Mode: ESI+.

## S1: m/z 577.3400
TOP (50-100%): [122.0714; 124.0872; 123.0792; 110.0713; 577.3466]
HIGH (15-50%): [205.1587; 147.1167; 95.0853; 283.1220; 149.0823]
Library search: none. No formula scored well. Low-mass fragments fit 147.1167 C11H15+, 95.0853 C7H11+. Observed at 4.1 min.

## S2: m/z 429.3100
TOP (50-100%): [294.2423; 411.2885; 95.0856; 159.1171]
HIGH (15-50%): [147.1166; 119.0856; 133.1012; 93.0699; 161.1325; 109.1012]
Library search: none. No formula scored well. Low-mass fragments fit 161.1325 C12H17+, 159.1171 C12H15+, 147.1166 C11H15+, 133.1012 C10H13+, 119.0856 C9H11+, 109.1012 C8H13+, 95.0856 C7H11+, 93.0699 C7H9+. Observed at 4.1 min.

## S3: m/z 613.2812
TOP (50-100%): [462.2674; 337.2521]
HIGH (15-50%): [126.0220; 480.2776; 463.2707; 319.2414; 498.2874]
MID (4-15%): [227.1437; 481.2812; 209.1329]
Tentatively 3-Sulfocholyltaurine, CC(CCC(=O)NCCS(=O)(=O)O)C1CCC2C3C(O)CC4CC(OS(=O)(=O)O)CCC4(C)C3CC(O)C12C or a related isomer (C26H45NO10S2, [M+NH4]+). Likely class: Steroids and steroid derivatives. Confidence 0.52. Observed at 4.2 min.
Possible structures for C26H45NO10S2 [M+NH4]+ (probability): 3-Sulfocholyltaurine, CC(CCC(=O)NCCS(=O)(=O)O)C1CCC2C3C(O)CC4CC(OS(=O)(=O)O)CCC4(C)C3CC(O)C12C (28%) | CC(CCC(=O)NCCS(=O)(=O)O)C1CCC2C3C(OS(=O)(=O)O)CC4CC(O)CCC4(C)C3CC(O)C12C (14%) | CC(CCC(=O)NCCS(=O)(=O)O)C1CCC2C3C(O)CC4CC(O)CCC4(C)C3CC(OS(=O)(=O)O)C12C (in silico) (3%) | none of these (55%)
Peak assignments: 480.2776: C22H42NO10+ (loss of C4H7NS2) | 462.2674: C22H40NO9+ (loss of C4H9NOS2) | 227.1437: C16H19O+ | 126.0220: C2H8NO3S+

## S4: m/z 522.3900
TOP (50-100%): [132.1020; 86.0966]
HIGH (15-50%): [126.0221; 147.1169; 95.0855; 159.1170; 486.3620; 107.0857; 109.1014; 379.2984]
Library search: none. Formula candidates: C27H57NO6P+ 0.45; C29H52N3O5+ 0.19. Low-mass fragments fit 159.1170 C12H15+, 147.1169 C11H15+, 109.1014 C8H13+, 107.0857 C8H11+, 95.0855 C7H11+, 86.0966 C5H12N+. Possible markers: 86.0966 (leucine or isoleucine immonium). Observed at 4.2 min.

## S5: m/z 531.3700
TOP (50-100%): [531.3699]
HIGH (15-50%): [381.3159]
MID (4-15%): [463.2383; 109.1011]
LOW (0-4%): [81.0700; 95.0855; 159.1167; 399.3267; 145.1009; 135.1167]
Tentative composition C32H51O6+. This scan alone may not settle the call. Confidence 0.64. Observed at 4.2 min.
Peak assignments: 531.3699: precursor | 399.3267: C27H43O2+ (loss of C5H8O4) | 381.3159: C27H41O+ (loss of C5H10O5) | 159.1167: C12H15+ | 145.1009: C11H13+ | 135.1167: C10H15+ | 109.1011: C8H13+ | 95.0855: C7H11+ | 81.0700: C6H9+

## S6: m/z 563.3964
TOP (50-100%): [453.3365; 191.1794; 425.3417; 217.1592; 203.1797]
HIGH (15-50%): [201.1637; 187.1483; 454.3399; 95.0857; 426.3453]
Ion C33H55O7+, likely [M+H]+ of C33H54O7; structure open. Confidence 0.85. Observed at 4.2 min.
Peak assignments: 453.3365: C30H45O3+ (loss of C3H10O4) | 425.3417: C29H45O2+ (loss of C4H10O5) | 217.1592: C15H21O+ | 203.1797: C15H23+ | 201.1637: C15H21+ | 191.1794: C14H23+ | 187.1483: C14H19+ | 95.0857: C7H11+

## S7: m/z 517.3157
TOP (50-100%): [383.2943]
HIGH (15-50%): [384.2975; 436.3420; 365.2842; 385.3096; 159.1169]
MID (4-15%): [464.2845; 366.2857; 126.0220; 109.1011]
Ion C30H45O7+, likely [M+H]+ of C30H44O7; structure open. This scan alone may not settle the call. Confidence 0.77. Observed at 4.2 min.
Peak assignments: 385.3096: C26H41O2+ (loss of C4H4O5) | 383.2943: C26H39O2+ (loss of C4H6O5) | 365.2842: C26H37O+ (loss of C4H8O6) | 159.1169: C12H15+ | 109.1011: C8H13+

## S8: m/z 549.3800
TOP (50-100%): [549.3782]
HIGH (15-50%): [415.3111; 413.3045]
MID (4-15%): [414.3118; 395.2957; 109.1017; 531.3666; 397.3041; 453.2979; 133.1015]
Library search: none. Formula candidates: C33H49N4O3+ 0.29. Low-mass fragments fit 133.1015 C10H13+, 109.1017 C8H13+. Observed at 4.2 min.

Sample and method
Organism: Mus musculus
MS platform: Q Exactive
Preparation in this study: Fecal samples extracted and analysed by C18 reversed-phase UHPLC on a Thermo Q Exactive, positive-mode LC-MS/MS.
Material: feces
Latitude and longitude as deposited: 42.06 N, 87.67 W
Medium: high-fat diet
Method: C18 RP UHPLC, Q Exactive, positive mode
Time: day 4 of sleep disruption
Strain: C57BL/6N
Treatment: control (no sleep disruption)
Study: ONR MouseStudy
Accession: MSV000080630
